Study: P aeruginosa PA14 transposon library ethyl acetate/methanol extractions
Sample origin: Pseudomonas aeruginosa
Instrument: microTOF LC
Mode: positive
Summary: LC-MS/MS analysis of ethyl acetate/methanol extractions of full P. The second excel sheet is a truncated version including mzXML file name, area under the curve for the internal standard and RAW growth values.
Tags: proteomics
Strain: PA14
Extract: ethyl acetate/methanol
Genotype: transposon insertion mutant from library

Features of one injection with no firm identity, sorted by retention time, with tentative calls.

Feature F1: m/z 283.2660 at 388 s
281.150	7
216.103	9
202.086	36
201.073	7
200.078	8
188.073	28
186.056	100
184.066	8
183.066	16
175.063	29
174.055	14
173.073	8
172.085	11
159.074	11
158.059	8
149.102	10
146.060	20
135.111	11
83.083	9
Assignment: Tentative composition C18H35O2+. A better scan would help confirm this. Some main peaks are unassigned, so the spectrum may be mixed.

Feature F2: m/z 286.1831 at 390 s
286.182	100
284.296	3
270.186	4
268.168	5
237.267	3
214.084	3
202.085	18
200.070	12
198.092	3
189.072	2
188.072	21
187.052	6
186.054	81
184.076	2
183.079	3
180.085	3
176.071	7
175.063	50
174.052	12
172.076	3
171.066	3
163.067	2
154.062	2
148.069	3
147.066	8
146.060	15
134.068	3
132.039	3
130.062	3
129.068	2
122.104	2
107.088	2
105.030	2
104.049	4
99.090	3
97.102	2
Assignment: Probably not a sample metabolite as such: calcium adduct ion, CaC15H29NNa+.

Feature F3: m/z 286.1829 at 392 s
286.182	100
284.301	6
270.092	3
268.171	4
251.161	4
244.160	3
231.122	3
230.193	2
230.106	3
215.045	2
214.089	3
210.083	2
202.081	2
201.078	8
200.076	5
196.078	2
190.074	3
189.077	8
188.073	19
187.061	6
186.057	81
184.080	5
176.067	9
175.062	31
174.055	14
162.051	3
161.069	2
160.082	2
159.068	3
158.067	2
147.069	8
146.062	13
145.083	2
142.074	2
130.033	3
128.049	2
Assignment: Probably not a sample metabolite as such: calcium adduct ion, CaC17H28N+.
